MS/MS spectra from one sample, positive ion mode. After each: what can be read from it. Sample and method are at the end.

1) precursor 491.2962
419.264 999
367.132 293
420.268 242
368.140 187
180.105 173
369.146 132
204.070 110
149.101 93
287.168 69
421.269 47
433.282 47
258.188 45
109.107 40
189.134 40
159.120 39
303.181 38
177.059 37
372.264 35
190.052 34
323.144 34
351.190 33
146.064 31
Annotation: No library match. Tentative formulas, best first: C27H43N2O4S+ (73% of fragment height). Retention time: 4.7 min.

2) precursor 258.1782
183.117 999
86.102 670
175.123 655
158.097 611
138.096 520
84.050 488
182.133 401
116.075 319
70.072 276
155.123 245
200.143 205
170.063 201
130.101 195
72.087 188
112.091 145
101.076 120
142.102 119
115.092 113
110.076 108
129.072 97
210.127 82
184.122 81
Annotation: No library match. Formula: undetermined. Retention time: 2.7 min.

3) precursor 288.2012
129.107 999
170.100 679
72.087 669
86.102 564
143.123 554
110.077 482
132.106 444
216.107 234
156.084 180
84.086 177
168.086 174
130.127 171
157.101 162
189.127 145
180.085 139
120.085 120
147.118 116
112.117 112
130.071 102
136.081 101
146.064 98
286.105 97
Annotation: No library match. Formula: undetermined. Retention time: 3.1 min.

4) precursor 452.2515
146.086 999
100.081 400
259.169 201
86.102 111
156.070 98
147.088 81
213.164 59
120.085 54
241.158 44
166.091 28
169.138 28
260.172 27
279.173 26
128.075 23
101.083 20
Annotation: Ion formula probably C20H38NO10+. This spectrum alone may not be enough to confirm it. Some main peaks are unassigned, so the spectrum may be mixed. Retention time: 3.7 min.

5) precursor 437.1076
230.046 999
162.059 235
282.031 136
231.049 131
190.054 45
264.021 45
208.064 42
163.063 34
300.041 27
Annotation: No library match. Tentative formulas, best first: C16H25N2O8S2+ (100% of fragment height). Retention time: 2.9 min.

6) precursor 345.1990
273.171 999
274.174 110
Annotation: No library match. Tentative formulas, best first: C20H29N2OS+ (90% of fragment height). Retention time: 4.1 min.

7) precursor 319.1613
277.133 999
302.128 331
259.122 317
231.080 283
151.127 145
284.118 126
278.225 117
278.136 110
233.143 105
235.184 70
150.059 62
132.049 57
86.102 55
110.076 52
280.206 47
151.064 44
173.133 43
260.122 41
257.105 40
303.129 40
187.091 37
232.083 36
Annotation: Reads as metal adduct ion. Confidence 0.55. Retention time: 3.0 min.

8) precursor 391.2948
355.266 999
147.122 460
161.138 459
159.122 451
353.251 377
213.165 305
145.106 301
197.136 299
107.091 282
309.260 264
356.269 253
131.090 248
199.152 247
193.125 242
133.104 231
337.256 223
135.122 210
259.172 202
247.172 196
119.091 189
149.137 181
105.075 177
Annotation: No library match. Formula: undetermined. Retention time: 4.9 min.

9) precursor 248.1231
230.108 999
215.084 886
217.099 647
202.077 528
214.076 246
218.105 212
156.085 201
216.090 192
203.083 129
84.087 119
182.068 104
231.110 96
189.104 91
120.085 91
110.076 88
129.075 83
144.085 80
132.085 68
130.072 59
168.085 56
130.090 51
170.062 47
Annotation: Reads as metal adduct ion. Confidence 0.51. Retention time: 2.7 min.

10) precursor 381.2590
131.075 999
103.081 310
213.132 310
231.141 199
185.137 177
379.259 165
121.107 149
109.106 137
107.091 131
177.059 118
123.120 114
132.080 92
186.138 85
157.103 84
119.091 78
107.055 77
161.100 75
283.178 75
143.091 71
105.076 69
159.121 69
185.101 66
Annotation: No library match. Formula: undetermined. Low-mass fragments fit 157.103 C12H13+. Retention time: 4.5 min.

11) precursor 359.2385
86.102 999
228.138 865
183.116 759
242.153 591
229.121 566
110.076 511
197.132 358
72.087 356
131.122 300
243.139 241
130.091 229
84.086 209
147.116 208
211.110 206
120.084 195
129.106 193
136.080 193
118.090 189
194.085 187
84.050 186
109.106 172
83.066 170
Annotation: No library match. Formula: undetermined. Retention time: 3.1 min.

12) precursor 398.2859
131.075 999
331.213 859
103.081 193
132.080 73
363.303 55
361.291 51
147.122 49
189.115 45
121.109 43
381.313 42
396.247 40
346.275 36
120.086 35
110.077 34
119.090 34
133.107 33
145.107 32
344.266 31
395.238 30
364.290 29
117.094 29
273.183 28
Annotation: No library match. Tentative formulas, best first: C21H40N3O2S+ (61% of fragment height). Retention time: 4.5 min.

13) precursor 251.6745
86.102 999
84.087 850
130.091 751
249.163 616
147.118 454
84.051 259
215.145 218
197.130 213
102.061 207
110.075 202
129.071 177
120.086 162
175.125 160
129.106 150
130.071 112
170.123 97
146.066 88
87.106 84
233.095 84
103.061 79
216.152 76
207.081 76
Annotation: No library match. Formula: undetermined. Retention time: 2.9 min.

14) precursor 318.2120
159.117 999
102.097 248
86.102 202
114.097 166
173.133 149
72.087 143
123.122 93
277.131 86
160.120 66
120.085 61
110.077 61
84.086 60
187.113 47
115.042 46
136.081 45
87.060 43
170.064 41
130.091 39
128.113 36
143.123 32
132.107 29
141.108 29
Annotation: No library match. Tentative formulas, best first: C16H32NO3S+ (36% of fragment height). Retention time: 3.1 min.

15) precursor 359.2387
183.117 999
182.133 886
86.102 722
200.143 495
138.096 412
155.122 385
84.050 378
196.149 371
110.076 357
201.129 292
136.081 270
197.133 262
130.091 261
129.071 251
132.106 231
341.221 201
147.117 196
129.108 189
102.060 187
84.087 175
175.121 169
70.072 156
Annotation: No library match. Formula: undetermined. Retention time: 3.0 min.

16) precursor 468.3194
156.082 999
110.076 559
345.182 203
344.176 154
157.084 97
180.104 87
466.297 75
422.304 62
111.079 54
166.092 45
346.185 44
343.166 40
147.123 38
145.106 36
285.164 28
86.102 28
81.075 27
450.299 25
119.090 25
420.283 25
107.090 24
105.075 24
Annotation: Ion formula probably C28H42N3O3+. This scan alone may not settle the call. Confidence 0.58. Retention time: 4.3 min.
Chance of each structure for C28H41N3O3 [M+H]+: CCC=CCC=CCC=CCC=CCC=CCCCCCC(=O)NC(Cc1ncc[nH]1)C(=O)O, p=0.15 | none of these, p=0.85
Peaks: 156.082 C11H10N+ | 180.104 C10H14NO2+

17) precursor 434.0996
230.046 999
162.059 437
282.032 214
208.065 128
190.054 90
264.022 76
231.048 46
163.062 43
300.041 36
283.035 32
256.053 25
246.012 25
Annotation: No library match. Tentative formulas, best first: C15H21N3O10P+ (100% of fragment height). Retention time: 2.9 min.

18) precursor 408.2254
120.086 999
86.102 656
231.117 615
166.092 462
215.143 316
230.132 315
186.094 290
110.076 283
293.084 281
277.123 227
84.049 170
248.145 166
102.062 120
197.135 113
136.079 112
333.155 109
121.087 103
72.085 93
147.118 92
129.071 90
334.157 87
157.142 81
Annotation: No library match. Formula: undetermined. Low-mass fragments fit 147.118 C11H15+, 129.071 C10H9+. Retention time: 3.6 min.

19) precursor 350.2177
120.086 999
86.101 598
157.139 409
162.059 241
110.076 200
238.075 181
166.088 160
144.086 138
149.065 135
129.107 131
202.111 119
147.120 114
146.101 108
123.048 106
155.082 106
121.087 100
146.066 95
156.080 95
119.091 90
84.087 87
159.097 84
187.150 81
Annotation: Ion formula probably C20H32NO2S+. This scan alone may not settle the call. Confidence 0.80. Retention time: 3.6 min.
Peaks: 119.091 C6H15S+ | 120.086 C5H14NS+ | 123.048 C4H11O2S+ | 144.086 C7H14NS+ | 146.101 C7H16NS+ | 147.120 C8H19S+ | 149.065 C6H13O2S+ | 162.059 C6H12NO2S+ | 166.088 C9H12NO2+ | 187.150 C14H19+

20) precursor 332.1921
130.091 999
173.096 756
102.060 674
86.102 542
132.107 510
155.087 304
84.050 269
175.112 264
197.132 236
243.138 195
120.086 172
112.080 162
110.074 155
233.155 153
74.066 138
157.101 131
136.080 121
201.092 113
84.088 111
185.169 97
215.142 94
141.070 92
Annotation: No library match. Formula: undetermined. Low-mass fragments fit 155.087 C12H11+. Retention time: 2.7 min.

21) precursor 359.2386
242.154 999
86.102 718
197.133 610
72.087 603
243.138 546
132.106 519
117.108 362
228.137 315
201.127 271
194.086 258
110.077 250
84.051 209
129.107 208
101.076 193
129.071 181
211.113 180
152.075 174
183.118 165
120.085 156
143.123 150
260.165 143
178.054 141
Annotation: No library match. Formula: undetermined. Retention time: 3.2 min.

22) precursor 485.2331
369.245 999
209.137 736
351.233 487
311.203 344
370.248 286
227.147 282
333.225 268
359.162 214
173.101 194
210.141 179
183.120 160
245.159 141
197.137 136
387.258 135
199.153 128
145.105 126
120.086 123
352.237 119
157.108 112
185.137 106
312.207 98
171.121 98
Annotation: Ion formula probably C24H38O8P+. Retention time: 4.6 min.

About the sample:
Species: Mus musculus
Instrument: impact
Extract: 50% methanol
Method: LC-MS C18 positive ESI, maXis Impact
Latitude and longitude as deposited: 32.84 N, 117.26 W
Time: day 49 post-infection
Infection phase: post
Material: feces
Treatment: Trypanosoma cruzi infection (CL+Luc)
Health: Chagas disease (infected)
MassIVE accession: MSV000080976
